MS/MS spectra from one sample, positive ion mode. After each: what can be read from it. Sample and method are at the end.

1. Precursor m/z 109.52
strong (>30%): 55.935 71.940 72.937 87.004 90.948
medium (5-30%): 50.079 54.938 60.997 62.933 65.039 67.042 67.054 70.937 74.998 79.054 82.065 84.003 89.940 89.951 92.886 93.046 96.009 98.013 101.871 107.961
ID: Likely inorganic or metal-containing ion. Estimated probability 0.80. Retention time: 3.1 min.

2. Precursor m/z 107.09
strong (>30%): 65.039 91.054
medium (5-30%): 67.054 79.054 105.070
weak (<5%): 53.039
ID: No confident match or formula. Retention time: 2.6 min.

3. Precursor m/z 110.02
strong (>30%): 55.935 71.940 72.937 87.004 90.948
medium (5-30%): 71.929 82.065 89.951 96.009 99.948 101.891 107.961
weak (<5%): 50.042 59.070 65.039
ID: Likely inorganic or metal-containing ion. Estimated probability 0.80. Retention time: 2.4 min.

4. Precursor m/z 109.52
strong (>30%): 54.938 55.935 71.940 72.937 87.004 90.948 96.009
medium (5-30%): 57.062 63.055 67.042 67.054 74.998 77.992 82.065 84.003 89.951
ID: Likely inorganic or metal-containing ion. Estimated probability 0.80. Retention time: 2.7 min.

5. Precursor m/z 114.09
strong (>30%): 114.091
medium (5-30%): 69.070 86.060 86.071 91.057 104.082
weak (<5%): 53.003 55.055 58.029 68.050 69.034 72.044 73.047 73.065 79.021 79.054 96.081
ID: By mass alone: 96.081 C6H10N+, 86.071 C3H8N3+, 86.060 C4H8NO+, 73.065 C4H9O+, 72.044 C3H6NO+, 69.070 C5H9+, 69.034 C4H5O+, 68.050 C4H6N+, 58.029 C2H4NO+, 55.055 C4H7+. Retention time: 2.6 min.

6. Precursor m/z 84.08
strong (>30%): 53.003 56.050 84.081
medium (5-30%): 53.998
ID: By mass alone: 56.050 C3H6N+. Retention time: 3.0 min.

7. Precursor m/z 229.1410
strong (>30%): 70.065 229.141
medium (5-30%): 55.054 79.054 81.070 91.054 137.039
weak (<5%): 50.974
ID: By mass alone: 70.065 C4H8N+. Retention time: 2.6 min.

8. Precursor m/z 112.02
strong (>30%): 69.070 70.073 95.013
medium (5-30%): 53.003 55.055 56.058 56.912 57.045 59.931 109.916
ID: Unassigned. Retention time: 3.1 min.

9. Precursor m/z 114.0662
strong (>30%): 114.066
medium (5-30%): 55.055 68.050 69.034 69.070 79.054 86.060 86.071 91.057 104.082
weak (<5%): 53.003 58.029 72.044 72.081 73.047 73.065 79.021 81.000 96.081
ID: By mass alone: 86.071 C3H8N3+, 86.060 C4H8NO+, 73.065 C4H9O+, 72.044 C3H6NO+, 69.070 C5H9+, 69.034 C4H5O+, 68.050 C4H6N+, 55.055 C4H7+. Retention time: 3.0 min.

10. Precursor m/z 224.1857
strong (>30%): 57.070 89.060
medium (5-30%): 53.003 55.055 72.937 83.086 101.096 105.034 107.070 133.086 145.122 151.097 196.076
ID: By mass alone: 151.097 C6H15O4+, 107.070 C4H11O3+. Retention time: 2.4 min.

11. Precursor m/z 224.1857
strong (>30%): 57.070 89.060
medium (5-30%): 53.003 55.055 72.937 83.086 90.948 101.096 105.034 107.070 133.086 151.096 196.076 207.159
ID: By mass alone: 151.096 C6H15O4+, 107.070 C4H11O3+. Retention time: 2.7 min.

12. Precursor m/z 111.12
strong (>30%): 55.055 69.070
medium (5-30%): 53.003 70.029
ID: No confident match or formula. Retention time: 2.7 min.

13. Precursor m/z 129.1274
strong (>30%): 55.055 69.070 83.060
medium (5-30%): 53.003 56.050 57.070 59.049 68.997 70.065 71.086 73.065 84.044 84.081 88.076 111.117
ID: By mass alone: 111.117 C8H15+, 84.081 C5H10N+, 73.065 C4H9O+, 71.086 C5H11+, 70.065 C4H8N+, 69.070 C5H9+, 59.049 C3H7O+, 57.070 C4H9+, 56.050 C3H6N+, 55.055 C4H7+. Retention time: 2.4 min.

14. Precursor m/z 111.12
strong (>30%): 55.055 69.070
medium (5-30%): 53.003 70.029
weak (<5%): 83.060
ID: No annotation. Retention time: 3.0 min.

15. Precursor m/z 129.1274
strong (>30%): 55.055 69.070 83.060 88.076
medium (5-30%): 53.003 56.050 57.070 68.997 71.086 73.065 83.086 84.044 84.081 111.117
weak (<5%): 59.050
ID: By mass alone: 111.117 C8H15+, 84.081 C5H10N+, 83.086 C6H11+, 73.065 C4H9O+, 71.086 C5H11+, 69.070 C5H9+, 57.070 C4H9+, 56.050 C3H6N+, 55.055 C4H7+. Retention time: 3.0 min.

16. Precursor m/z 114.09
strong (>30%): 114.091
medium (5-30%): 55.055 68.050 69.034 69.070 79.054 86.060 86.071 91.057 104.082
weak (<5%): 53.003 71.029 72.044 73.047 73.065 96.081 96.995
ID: By mass alone: 96.081 C6H10N+, 86.071 C3H8N3+, 86.060 C4H8NO+, 73.065 C4H9O+, 72.044 C3H6NO+, 69.070 C5H9+, 69.034 C4H5O+, 68.050 C4H6N+, 55.055 C4H7+. Retention time: 2.9 min.

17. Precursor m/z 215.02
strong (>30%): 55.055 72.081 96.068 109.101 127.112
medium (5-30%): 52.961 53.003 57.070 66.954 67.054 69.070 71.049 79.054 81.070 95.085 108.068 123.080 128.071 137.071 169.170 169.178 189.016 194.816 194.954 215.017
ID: By mass alone: 79.054 C6H7+, 71.049 C4H7O+, 67.054 C5H7+, 55.055 C4H7+. Retention time: 2.5 min.

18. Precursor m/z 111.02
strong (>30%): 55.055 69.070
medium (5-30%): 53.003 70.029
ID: No annotation. Retention time: 2.8 min.

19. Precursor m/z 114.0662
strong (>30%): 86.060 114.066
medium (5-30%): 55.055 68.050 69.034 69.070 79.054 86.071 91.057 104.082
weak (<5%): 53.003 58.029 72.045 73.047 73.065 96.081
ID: By mass alone: 86.071 C3H8N3+, 86.060 C4H8NO+, 73.065 C4H9O+, 72.045 C3H6NO+, 69.070 C5H9+, 69.034 C4H5O+, 68.050 C4H6N+, 55.055 C4H7+. Retention time: 2.7 min.

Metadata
Mass spectrometer: Q Exactive
Run type: standard
Material: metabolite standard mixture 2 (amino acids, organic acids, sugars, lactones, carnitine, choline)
Method: MS/MS fragmentation, positive mode
Title: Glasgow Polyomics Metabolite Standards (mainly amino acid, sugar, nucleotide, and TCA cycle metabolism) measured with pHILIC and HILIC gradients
Tags: Metabolite Standards, Reference Compounds, Amino acids, Sugars, TCA cycle intermediates, pHILIC
Repository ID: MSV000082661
